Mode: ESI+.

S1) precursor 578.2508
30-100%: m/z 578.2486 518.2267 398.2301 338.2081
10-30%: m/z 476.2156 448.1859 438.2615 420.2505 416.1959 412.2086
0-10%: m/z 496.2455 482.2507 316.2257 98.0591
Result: Tentatively Spliceostatin F, CC(=O)OC(C)C=CC(=O)NC1CC(C)C(CC=C(C)C=CC2CC(O)(CCl)CC(CC(=O)O)O2)OC1C or a related isomer (C28H42ClNO8, [M+Na]+). Elutes at 8.5 min.
Chance of each structure for C28H42ClNO8 [M+Na]+: 41% Spliceostatin F, CC(=O)OC(C)C=CC(=O)NC1CC(C)C(CC=C(C)C=CC2CC(O)(CCl)CC(CC(=O)O)O2)OC1C; 59% none of these
Fragment ions: 578.2486 C28H42ClNNaO8+ (precursor); 518.2267 C26H38ClNNaO6+ (loss of C2H4O2); 448.1859 C22H32ClNNaO5+ (loss of C6H10O3); 438.2615 C25H37NNaO4+ (loss of C3H5ClO4); 416.1959 C22H32ClNNaO3+ (loss of C6H10O5); 316.2257 C18H31NNaO2+; 98.0591 C5H8NO+

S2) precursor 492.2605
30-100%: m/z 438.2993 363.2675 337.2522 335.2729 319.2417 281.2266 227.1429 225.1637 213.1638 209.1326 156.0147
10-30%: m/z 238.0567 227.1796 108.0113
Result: Candidate ion formulas, none certain: C27H42NO3S2+ 0.18. Elutes at 8.6 min.

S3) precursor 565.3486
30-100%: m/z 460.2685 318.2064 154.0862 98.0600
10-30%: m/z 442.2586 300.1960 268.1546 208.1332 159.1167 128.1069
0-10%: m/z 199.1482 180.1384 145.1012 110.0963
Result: Ion C30H49N2O8+, likely [M+NH4]+ of C30H45NO8; structure open. Elutes at 8.4 min.
Chance of each structure for C30H45NO8 [M+NH4]+: 9% CC(C=CC1CC2(CO2)CC(CC(=O)O)O1)=CCC1OC(C)C(NC(=O)C=CC(C)OC(=O)C(C)C)CC1C (in silico); 6% COC(=O)CC1CC2(CO2)C(C)C(C=CC(C)=CCC2OC(C)C(NC(=O)C=CC(C)OC(C)=O)CC2C)O1; 6% CCC(=O)CC1CC2(CO2)C(O)C(C=CC(C)=CCC2OC(C)C(NC(=O)C=CC(C)OC(C)=O)CC2C)O1; 79% none of these
Fragment ions: 460.2685 C26H38NO6+ (loss of C4H11NO2); 318.2064 C19H28NO3+; 300.1960 C19H26NO2+; 268.1546 C14H22NO4+; 208.1332 C12H18NO2+; 199.1482 C15H19+; 180.1384 C11H18NO+; 159.1167 C12H15+; 154.0862 C8H12NO2+; 145.1012 C11H13+; 128.1069 C7H14NO+; 110.0963 C7H12N+; 98.0600 C5H8NO+

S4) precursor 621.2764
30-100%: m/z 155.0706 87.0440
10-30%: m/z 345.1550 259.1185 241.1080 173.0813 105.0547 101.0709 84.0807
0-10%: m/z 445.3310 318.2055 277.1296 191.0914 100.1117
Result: Small ions: 155.0706 C8H11O3+, 105.0547 C4H9O3+, 101.0709 C4H9N2O+, 100.1117 C6H14N+, 87.0440 C4H7O2+, 84.0807 C5H10N+. Elutes at 8.4 min.

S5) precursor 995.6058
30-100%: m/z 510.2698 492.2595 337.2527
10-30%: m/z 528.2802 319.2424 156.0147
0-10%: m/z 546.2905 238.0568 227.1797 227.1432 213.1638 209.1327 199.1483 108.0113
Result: Tentative composition C52H87N2O16+. Elutes at 8.6 min.
Fragment ions: 510.2698 C26H40NO9+; 492.2595 C26H38NO8+; 337.2527 C24H33O+; 319.2424 C24H31+; 238.0568 C7H12NO8+; 227.1432 C16H19O+; 209.1327 C16H17+; 156.0147 C2H6NO7+

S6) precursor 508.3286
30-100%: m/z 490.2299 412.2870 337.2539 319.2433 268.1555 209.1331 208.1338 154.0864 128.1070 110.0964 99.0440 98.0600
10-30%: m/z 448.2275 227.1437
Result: Ion C28H46NO7+, likely [M+H]+ of C28H45NO7; structure open. A better scan would help confirm this. Elutes at 8.6 min.
Fragment ions: 268.1555 C14H22NO4+; 227.1437 C16H19O+; 209.1331 C16H17+; 208.1338 C12H18NO2+; 154.0864 C8H12NO2+; 128.1070 C7H14NO+; 110.0964 C7H12N+; 99.0440 C5H7O2+; 98.0600 C5H8NO+

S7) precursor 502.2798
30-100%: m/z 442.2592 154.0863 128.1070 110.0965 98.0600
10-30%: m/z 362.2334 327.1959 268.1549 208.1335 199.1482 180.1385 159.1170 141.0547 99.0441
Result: Tentatively CC(=O)OC(C)C=CC(=O)NC1CC(C)C(CC=C(C)C=CC2OC(CC=O)CC3(CO3)C2O)OC1C or a related isomer (C28H41NO8, [M+H-H2O]+). Elutes at 8.4 min.
Chance of each structure for C28H41NO8 [M+H-H2O]+: 19% Thailanstatin D, CC(=O)OC(C)C=CC(=O)NC1CC(C)C(CC=C(C)C=CC2CC3(CO3)CC(CC(=O)O)O2)OC1C; 7% CC(=O)OC(C)C=CC(=O)NC1CC(C)C(CC=C(C)C=CC2OC(CC=O)CC3(CO3)C2O)OC1C; 6% Spliceostatin D, C=C1CC(CC(=O)O)OC(C=CC(C)=CCC2OC(C)C(NC(=O)C=CC(C)OC(C)=O)CC2C)C1O; 68% none of these
Fragment ions: 442.2592 C26H36NO5+ (loss of C2H4O2); 362.2334 C21H32NO4+ (loss of C7H8O3); 327.1959 C21H27O3+ (loss of C7H13NO4); 268.1549 C14H22NO4+; 208.1335 C12H18NO2+; 199.1482 C15H19+; 180.1385 C11H18NO+; 159.1170 C12H15+; 154.0863 C8H12NO2+; 141.0547 C7H9O3+; 128.1070 C7H14NO+; 110.0965 C7H12N+; 99.0441 C5H7O2+; 98.0600 C5H8NO+

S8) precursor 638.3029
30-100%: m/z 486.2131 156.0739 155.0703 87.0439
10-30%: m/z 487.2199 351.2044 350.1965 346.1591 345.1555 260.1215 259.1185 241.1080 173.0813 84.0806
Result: Tentative composition C28H48NO15+. Elutes at 8.4 min.
Fragment ions: 487.2199 C26H33NO8+•; 351.2044 C19H29NO5+•; 350.1965 C19H28NO5+; 346.1591 C26H20N+; 345.1555 C16H25O8+; 259.1185 C12H19O6+; 241.1080 C12H17O5+; 173.0813 C8H13O4+; 155.0703 C8H11O3+; 87.0439 C4H7O2+; 84.0806 C5H10N+

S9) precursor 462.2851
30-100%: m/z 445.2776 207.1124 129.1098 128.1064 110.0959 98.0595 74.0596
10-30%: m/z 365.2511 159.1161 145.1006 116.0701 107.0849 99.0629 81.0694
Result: Ion C26H40NO6+, likely [M+H]+ of C26H39NO6; structure open. Elutes at 8.5 min.
Chance of each structure for C26H39NO6 [M+H]+: 8% CC(=O)OC(C)C=CC(=O)NC1CC(C)C(CC=C(C)C=CC2CC3(CCO2)CO3)OC1C; 5% CC(C=CC1CC2(CO2)CC(CC=O)O1)=CCC1OC(C)C(NC(=O)C=CC(C)O)CC1C; 87% none of these
Fragment ions: 159.1161 C12H15+; 145.1006 C11H13+; 128.1064 C7H14NO+; 116.0701 C5H10NO2+; 110.0959 C7H12N+; 107.0849 C8H11+; 98.0595 C5H8NO+; 81.0694 C6H9+; 74.0596 C3H8NO+

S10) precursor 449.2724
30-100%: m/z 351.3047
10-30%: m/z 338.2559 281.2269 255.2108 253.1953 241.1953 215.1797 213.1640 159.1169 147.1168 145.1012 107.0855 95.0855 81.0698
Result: Tentative composition C26H41O4S+. Elutes at 8.5 min.
Fragment ions: 351.3047 C26H39+ (loss of H2O4S); 281.2269 C21H29+ (loss of C5H12O4S); 255.2108 C19H27+ (loss of C7H14O4S); 253.1953 C19H25+ (loss of C7H16O4S); 241.1953 C18H25+; 215.1797 C16H23+; 213.1640 C16H21+; 159.1169 C12H15+; 147.1168 C11H15+; 145.1012 C11H13+; 107.0855 C8H11+; 95.0855 C7H11+; 81.0698 C6H9+

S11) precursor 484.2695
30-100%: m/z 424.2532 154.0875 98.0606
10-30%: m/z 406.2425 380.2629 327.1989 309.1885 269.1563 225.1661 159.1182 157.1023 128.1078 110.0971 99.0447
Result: Small ions: 110.0971 C7H12N+, 99.0447 C5H7O2+, 98.0606 C5H8NO+. Elutes at 8.4 min.

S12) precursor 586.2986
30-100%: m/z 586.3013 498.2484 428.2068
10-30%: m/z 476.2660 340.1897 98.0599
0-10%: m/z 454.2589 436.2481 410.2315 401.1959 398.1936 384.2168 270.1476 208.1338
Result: Ion C30H45NNaO9+, likely [M+Na]+ of C30H45NO9; structure open. Another ion of the same compound would help confirm this. Elutes at 8.6 min.
Fragment ions: 586.3013 C30H45NNaO9+ (precursor); 476.2660 C26H38NO7+ (loss of C4H7NaO2); 454.2589 C27H36NO5+ (loss of C3H9NaO4); 436.2481 C27H34NO4+ (loss of C3H11NaO5); 428.2068 C24H30NO6+ (loss of C6H15NaO3); 401.1959 C23H29O6+ (loss of C7H16NNaO3); 270.1476 C15H21NNaO2+; 208.1338 C12H18NO2+; 98.0599 C5H8NO+

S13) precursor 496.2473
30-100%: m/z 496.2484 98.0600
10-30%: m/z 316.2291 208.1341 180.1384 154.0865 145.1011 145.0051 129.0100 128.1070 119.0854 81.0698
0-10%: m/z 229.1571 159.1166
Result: Small ions: 159.1166 C12H15+, 154.0865 C8H12NO2+, 145.1011 C11H13+, 128.1070 C7H14NO+, 119.0854 C9H11+, 98.0600 C5H8NO+, 81.0698 C6H9+. Elutes at 8.5 min.

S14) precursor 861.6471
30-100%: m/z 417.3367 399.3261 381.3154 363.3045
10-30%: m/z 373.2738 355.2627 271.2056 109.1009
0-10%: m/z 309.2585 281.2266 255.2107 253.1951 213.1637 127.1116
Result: Small ions: 127.1116 C8H15O+, 109.1009 C8H13+. Elutes at 8.5 min.

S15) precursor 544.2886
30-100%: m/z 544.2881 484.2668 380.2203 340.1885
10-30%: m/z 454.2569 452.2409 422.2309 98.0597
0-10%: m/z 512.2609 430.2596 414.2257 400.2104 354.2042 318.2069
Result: Tentatively COC1(C)CC2(CO2)C(O)C(C=CC(C)=CCC2OC(C)C(NC(=O)C=CC(C)OC(C)=O)CC2C)O1 or a related isomer (C28H43NO8, [M+Na]+). Elutes at 8.5 min.
Chance of each structure for C28H43NO8 [M+Na]+: 19% COC1(C)CC2(CO2)C(O)C(C=CC(C)=CCC2OC(C)C(NC(=O)C=CC(C)OC(C)=O)CC2C)O1; 3% CC(=O)OC(C)C=CC(=O)NC1CC(C)C(CC=C(C)C=CC2OC(C)(CO)CC3(CO3)C2O)OC1C; 78% none of these
Fragment ions: 544.2881 C28H43NNaO8+ (precursor); 512.2609 C27H39NNaO7+ (loss of CH4O); 484.2668 C26H39NNaO6+ (loss of C2H4O2); 454.2569 C25H37NNaO5+ (loss of C3H6O3); 452.2409 C25H35NNaO5+ (loss of C3H8O3); 430.2596 C25H36NO5+ (loss of C3H7NaO3); 422.2309 C24H33NNaO4+ (loss of C4H10O4); 414.2257 C22H33NNaO5+ (loss of C6H10O3); 380.2203 C22H31NNaO3+ (loss of C6H12O5); 354.2042 C20H29NNaO3+ (loss of C8H14O5); 340.1885 C19H27NNaO3+; 318.2069 C19H28NO3+; 98.0597 C5H8NO+

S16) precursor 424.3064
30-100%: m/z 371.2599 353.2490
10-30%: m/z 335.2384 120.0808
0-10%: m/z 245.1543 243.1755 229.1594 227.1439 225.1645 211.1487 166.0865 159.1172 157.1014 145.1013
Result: Tentatively 3-Dehydrocholic acid, CC(CCC(=O)O)C1CCC2C3C(O)CC4CC(=O)CCC4(C)C3CC(O)C12C (C24H38O5, [M+NH4]+). Elutes at 8.4 min.

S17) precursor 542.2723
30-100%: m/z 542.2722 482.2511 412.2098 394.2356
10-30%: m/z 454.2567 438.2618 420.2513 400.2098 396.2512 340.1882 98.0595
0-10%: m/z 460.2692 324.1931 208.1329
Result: Tentatively Thailanstatin D, CC(=O)OC(C)C=CC(=O)NC1CC(C)C(CC=C(C)C=CC2CC3(CO3)CC(CC(=O)O)O2)OC1C or a related isomer (C28H41NO8, [M+Na]+). Elutes at 8.4 min.
Chance of each structure for C28H41NO8 [M+Na]+: 28% Thailanstatin D, CC(=O)OC(C)C=CC(=O)NC1CC(C)C(CC=C(C)C=CC2CC3(CO3)CC(CC(=O)O)O2)OC1C; 7% Spliceostatin D, C=C1CC(CC(=O)O)OC(C=CC(C)=CCC2OC(C)C(NC(=O)C=CC(C)OC(C)=O)CC2C)C1O; 5% C=C1OC12CC(C)(O)OC(C=CC(C)=CCC1OC(C)C(NC(=O)C=CC(C)OC(C)=O)CC1C)C2O; 60% none of these
Fragment ions: 542.2722 C28H41NNaO8+ (precursor); 482.2511 C26H37NNaO6+ (loss of C2H4O2); 460.2692 C26H38NO6+ (loss of C2H3NaO2); 454.2567 C25H37NNaO5+ (loss of C3H4O3); 438.2618 C25H37NNaO4+ (loss of C3H4O4); 420.2513 C25H35NNaO3+ (loss of C3H6O5); 412.2098 C22H31NNaO5+ (loss of C6H10O3); 400.2098 C21H31NNaO5+ (loss of C7H10O3); 396.2512 C23H35NNaO3+ (loss of C5H6O5); 394.2356 C23H33NNaO3+ (loss of C5H8O5); 340.1882 C19H27NNaO3+; 324.1931 C19H27NNaO2+; 208.1329 C12H18NO2+; 98.0595 C5H8NO+

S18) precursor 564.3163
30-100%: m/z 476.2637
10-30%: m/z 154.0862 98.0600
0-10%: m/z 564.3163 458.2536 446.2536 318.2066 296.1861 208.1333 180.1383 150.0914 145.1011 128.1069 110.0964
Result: Ion C30H46NO9+, likely [M+H]+ of C30H45NO9; structure open. Elutes at 8.6 min.
Chance of each structure for C30H45NO9 [M+H]+: 14% CC(C=CC1OC(CC(=O)O)CC2(CO2)C1O)=CCC1OC(C)C(NC(=O)C=CC(C)OC(=O)C(C)C)CC1C (in silico); 86% none of these
Fragment ions: 564.3163 C30H46NO9+ (precursor); 476.2637 C26H38NO7+ (loss of C4H8O2); 458.2536 C26H36NO6+ (loss of C4H10O3); 446.2536 C25H36NO6+ (loss of C5H10O3); 318.2066 C19H28NO3+; 296.1861 C16H26NO4+; 208.1333 C12H18NO2+; 154.0862 C8H12NO2+; 128.1069 C7H14NO+; 110.0964 C7H12N+; 98.0600 C5H8NO+

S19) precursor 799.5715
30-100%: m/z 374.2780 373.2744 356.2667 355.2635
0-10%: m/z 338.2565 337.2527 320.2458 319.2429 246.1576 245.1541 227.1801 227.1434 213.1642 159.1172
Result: Tentative composition C48H79O9+. Another ion of the same compound would help confirm this. Elutes at 8.5 min.
Fragment ions: 373.2744 C24H37O3+; 355.2635 C24H35O2+; 337.2527 C24H33O+; 245.1541 C16H21O2+; 213.1642 C16H21+

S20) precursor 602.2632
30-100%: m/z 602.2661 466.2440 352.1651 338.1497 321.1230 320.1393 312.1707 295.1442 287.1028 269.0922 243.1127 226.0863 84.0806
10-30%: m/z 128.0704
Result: Small ions: 128.0704 C6H10NO2+, 84.0806 C5H10N+. Elutes at 8.6 min.

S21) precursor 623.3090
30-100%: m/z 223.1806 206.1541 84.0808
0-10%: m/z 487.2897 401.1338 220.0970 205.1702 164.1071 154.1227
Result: Ion C33H43N4O8+, likely [M+H]+ of C33H42N4O8; structure open. Elutes at 8.5 min.
Fragment ions: 223.1806 C13H23N2O+; 220.0970 C12H14NO3+; 206.1541 C13H20NO+; 205.1702 C13H21N2+; 154.1227 C9H16NO+; 84.0808 C5H10N+

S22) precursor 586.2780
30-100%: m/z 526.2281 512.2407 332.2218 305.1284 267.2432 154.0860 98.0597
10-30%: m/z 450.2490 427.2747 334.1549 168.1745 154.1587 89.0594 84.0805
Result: Ion C30H45KNO8+, likely [M+K]+ of C30H45NO8; structure open. Another ion of the same compound would help confirm this. Elutes at 8.4 min.
Fragment ions: 512.2407 C27H39KNO6+ (loss of C3H6O2); 450.2490 C24H36NO7+ (loss of C6H9KO); 427.2747 C29H40K+ (loss of CH5NO8); 334.1549 C17H27KO4+•; 332.2218 C20H30NO3+; 168.1745 C11H22N+; 154.1587 C10H20N+; 154.0860 C8H12NO2+; 98.0597 C5H8NO+; 84.0805 C5H10N+

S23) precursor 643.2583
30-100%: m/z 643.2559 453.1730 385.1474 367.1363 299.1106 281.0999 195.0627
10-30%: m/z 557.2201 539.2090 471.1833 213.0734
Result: Likely CC(O)CC(=O)OC(C)CC(=O)OC(C)CC(=O)OC(C)CC(=O)OC(C)CC(=O)OC(C)CC(=O)OC(C)CC(=O)O (C28H44O15, [M+Na]+). Elutes at 8.4 min.
Chance of each structure for C28H44O15 [M+Na]+: 80% CC(O)CC(=O)OC(C)CC(=O)OC(C)CC(=O)OC(C)CC(=O)OC(C)CC(=O)OC(C)CC(=O)OC(C)CC(=O)O; 20% none of these
Fragment ions: 643.2559 C28H44NaO15+ (precursor); 557.2201 C24H38NaO13+ (loss of C4H6O2); 539.2090 C24H36NaO12+ (loss of C4H8O3); 471.1833 C20H32NaO11+ (loss of C8H12O4); 453.1730 C20H30NaO10+ (loss of C8H14O5); 385.1474 C16H26NaO9+; 367.1363 C16H24NaO8+; 299.1106 C12H20NaO7+; 281.0999 C12H18NaO6+; 213.0734 C8H14NaO5+; 195.0627 C8H12NaO4+

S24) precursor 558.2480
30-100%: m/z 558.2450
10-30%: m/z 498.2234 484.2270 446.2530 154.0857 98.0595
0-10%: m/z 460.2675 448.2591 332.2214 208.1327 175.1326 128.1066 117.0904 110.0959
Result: Small ions: 110.0959 C7H12N+. Elutes at 8.4 min.

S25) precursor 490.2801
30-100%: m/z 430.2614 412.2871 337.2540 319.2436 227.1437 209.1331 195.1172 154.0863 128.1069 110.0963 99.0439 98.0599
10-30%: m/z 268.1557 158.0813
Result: [M+H-H2O]+ of C27H41NO8; probably CC(=O)OC(C)C=CC(=O)NC1CC(C)C(CC=C(C)C=CC2OC(C)(O)CC3(CO3)C2O)OC1C or a near isomer. Elutes at 8.5 min.
Chance of each structure: 48% CC(=O)OC(C)C=CC(=O)NC1CC(C)C(CC=C(C)C=CC2OC(C)(O)CC3(CO3)C2O)OC1C as [M+H-H2O]+; 7% C=C1CC2(CO2)C(O)C(C=CC(C)=CCC2OC(C)C(NC(=O)C=CC(C)OC(C)=O)CC2C)O1 as [M+H]+; 6% COC1CC2(CO2)C(O)C(C=CC(C)=CCC2OC(C)C(NC(=O)C=CC(C)OC(C)=O)CC2C)O1 as [M+H-H2O]+; 4% CC(=O)OC(C)C=CC(=O)NC1CCC(CC=C(C)C=CC2OC3(CC3)CC3(CO3)C2O)OC1C as [M+H]+; 4% COC(C)C=CC(=O)NC1CC(C)C(CC=C(C)C=CC2OC(CC(=O)O)CC3(CO3)C2O)OC1C as [M+H-H2O]+; 31% none of these
Fragment ions: 337.2540 C24H33O+ (loss of C3H7NO6); 227.1437 C16H19O+; 209.1331 C16H17+; 195.1172 C15H15+; 158.0813 C7H12NO3+; 154.0863 C8H12NO2+; 128.1069 C7H14NO+; 110.0963 C7H12N+; 99.0439 C5H7O2+; 98.0599 C5H8NO+

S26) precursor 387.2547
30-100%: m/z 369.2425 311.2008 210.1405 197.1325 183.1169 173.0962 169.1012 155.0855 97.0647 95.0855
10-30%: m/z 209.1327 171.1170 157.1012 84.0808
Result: Small ions: 171.1170 C13H15+, 169.1012 C13H13+, 157.1012 C12H13+, 155.0855 C12H11+, 97.0647 C6H9O+, 95.0855 C7H11+, 84.0808 C5H10N+. Elutes at 8.5 min.

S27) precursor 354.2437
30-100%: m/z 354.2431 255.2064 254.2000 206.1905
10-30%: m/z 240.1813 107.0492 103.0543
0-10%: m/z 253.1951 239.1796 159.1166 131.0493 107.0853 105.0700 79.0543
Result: Small ions: 159.1166 C12H15+, 107.0853 C8H11+, 107.0492 C7H7O+, 105.0700 C8H9+, 103.0543 C8H7+, 79.0543 C6H7+. Elutes at 8.4 min.

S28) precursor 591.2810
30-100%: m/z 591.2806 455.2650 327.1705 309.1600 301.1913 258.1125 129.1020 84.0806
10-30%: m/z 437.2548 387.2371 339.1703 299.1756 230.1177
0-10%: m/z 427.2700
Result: Small ions: 129.1020 C6H13N2O+, 84.0806 C5H10N+. Candidate ion formulas, none certain: C32H39N4O7+ 0.11. Elutes at 8.5 min.

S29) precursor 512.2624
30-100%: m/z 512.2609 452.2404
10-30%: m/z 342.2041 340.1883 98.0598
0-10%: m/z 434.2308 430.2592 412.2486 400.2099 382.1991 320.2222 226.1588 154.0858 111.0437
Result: Tentatively C=C1CC2(CO2)C(O)C(C=CC(C)=CCC2OC(C)C(NC(=O)C=CC(C)OC(C)=O)CC2C)O1 or a related isomer (C27H39NO7, [M+Na]+). Elutes at 8.4 min.
Chance of each structure for C27H39NO7 [M+Na]+: 38% C=C1CC2(CO2)C(O)C(C=CC(C)=CCC2OC(C)C(NC(=O)C=CC(C)OC(C)=O)CC2C)O1; 8% CC(=O)OC(C)C=CC(=O)NC1CCC(CC=C(C)C=CC2OC3(CC3)CC3(CO3)C2O)OC1C; 54% none of these
Fragment ions: 512.2609 C27H39NNaO7+ (precursor); 452.2404 C25H35NNaO5+ (loss of C2H4O2); 434.2308 C25H33NNaO4+ (loss of C2H6O3); 430.2592 C25H36NO5+ (loss of C2H3NaO2); 412.2486 C25H34NO4+ (loss of C2H5NaO3); 400.2099 C21H31NNaO5+ (loss of C6H8O2); 382.1991 C21H29NNaO4+ (loss of C6H10O3); 342.2041 C19H29NNaO3+ (loss of C8H10O4); 340.1883 C19H27NNaO3+ (loss of C8H12O4); 320.2222 C19H30NO3+ (loss of C8H9NaO4); 226.1588 C16H20N+; 154.0858 C8H12NO2+; 111.0437 C6H7O2+; 98.0598 C5H8NO+

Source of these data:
Organism or sample type: Burkholderia
Acquired on: Orbitrap ID-X
Method: Orbitrap ID-X LC-MS/MS
Medium: 2S4G
Extract: butanol
Study: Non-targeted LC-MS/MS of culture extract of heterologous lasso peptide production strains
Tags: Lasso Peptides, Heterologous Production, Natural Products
